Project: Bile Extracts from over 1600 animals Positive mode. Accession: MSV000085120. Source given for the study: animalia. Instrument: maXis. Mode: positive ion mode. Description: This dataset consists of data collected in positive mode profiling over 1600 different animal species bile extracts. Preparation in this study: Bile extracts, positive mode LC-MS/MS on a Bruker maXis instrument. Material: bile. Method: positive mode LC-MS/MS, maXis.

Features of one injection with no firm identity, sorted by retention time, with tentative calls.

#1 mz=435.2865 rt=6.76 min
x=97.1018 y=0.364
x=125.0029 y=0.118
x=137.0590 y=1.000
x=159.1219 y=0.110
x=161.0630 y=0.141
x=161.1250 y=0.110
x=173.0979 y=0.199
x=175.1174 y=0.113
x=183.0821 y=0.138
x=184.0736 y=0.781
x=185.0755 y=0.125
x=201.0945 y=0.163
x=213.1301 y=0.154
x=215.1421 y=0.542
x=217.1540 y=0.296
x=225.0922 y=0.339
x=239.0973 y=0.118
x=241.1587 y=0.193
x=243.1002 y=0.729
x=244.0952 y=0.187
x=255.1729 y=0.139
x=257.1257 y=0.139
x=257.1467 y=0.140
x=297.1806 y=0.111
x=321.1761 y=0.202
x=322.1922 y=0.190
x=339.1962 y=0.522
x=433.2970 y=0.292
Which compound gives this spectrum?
Low-mass fragments fit 97.1018 C7H13+.

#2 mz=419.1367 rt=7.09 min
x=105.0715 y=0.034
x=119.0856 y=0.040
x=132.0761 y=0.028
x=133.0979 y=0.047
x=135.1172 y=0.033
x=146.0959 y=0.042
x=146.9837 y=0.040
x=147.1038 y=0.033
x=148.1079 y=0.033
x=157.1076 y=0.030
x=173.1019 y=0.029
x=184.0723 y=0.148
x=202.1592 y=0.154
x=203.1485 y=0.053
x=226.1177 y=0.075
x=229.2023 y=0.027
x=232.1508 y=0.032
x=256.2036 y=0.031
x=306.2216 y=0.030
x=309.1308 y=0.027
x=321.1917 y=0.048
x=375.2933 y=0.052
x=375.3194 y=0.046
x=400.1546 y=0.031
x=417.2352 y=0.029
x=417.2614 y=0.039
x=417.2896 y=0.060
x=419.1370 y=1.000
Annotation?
Low-mass fragments fit 135.1172 C10H15+, 119.0856 C9H11+.

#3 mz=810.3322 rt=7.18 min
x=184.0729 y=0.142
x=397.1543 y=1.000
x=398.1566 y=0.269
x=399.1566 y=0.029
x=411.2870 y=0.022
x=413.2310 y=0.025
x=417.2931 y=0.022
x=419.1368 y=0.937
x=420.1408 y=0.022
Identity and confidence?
Likely formula C23H25O4P ([2M+NH4]+, ion C46H54NO8P2+). This ion alone may not settle the call. Confidence 0.81.
Peaks: m/z 184.0729 C5H15NO4P+

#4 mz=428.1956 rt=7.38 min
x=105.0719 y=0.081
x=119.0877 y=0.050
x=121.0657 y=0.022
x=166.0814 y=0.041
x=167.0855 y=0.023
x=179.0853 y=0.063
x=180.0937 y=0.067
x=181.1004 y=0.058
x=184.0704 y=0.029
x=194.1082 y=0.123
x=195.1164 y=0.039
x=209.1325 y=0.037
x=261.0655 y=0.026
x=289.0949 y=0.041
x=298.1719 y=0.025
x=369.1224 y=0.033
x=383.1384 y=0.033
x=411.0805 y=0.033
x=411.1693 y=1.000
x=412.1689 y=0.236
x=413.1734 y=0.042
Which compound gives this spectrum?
Neutral losses: NH3 to 411.1693. Formula candidates: C23H27FN3O4+ (score 0.18, explains 93%).

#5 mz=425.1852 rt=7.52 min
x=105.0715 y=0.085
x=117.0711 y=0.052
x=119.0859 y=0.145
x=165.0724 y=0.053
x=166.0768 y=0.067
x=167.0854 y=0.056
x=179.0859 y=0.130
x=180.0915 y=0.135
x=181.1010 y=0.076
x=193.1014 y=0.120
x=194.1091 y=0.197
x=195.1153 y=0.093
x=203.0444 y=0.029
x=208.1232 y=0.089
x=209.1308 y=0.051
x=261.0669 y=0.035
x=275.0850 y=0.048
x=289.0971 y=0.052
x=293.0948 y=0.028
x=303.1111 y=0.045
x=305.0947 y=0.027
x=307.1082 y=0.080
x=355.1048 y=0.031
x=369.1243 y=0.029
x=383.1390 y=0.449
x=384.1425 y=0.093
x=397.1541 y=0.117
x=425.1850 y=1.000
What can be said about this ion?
Neutral losses: C2H4 to 397.1541, C3H6 to 383.1390. Low-mass fragments fit 119.0859 C9H11+.

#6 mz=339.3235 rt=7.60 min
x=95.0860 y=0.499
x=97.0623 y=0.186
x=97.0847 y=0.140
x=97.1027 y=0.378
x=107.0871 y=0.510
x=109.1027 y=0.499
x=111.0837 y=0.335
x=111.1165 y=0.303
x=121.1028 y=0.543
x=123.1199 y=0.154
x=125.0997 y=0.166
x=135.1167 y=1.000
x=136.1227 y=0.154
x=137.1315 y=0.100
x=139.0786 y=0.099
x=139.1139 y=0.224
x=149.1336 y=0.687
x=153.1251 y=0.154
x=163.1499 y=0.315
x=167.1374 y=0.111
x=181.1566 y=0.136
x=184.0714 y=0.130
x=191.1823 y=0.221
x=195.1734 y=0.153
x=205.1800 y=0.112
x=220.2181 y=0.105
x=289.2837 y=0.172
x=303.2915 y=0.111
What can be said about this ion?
Low-mass fragments fit 135.1167 C10H15+, 111.1165 C8H15+, 95.0860 C7H11+.

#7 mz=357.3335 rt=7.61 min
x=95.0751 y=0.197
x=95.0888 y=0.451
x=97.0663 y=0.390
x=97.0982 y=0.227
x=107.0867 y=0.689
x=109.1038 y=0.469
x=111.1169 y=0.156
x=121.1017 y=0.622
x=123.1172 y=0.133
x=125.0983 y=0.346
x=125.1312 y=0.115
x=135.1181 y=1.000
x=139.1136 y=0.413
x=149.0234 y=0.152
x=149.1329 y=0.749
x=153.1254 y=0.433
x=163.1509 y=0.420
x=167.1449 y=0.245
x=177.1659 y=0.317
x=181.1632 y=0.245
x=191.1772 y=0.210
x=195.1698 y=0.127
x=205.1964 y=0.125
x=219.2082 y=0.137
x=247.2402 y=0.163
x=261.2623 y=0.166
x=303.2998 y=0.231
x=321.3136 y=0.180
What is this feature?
Neutral losses: 2 H2O to 321.3136. Low-mass fragments fit 149.1329 C11H17+, 135.1181 C10H15+, 125.1312 C9H17+, 123.1172 C9H15+, 121.1017 C9H13+, 111.1169 C8H15+, 107.0867 C8H11+. Formula candidates: C22H45O3+ (score 0.19, explains 32%).

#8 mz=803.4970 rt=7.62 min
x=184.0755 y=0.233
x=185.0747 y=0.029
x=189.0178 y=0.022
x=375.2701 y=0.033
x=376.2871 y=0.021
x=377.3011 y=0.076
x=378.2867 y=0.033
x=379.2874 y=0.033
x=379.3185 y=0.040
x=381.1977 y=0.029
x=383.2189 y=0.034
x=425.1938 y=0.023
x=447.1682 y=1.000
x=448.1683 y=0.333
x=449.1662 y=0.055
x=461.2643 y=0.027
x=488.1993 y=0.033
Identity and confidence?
Tentative composition C42H78KNaO8P+. This ion alone may not settle the call. Confidence 0.73.
Peaks: m/z 447.1682 C20H34KNaO5P+
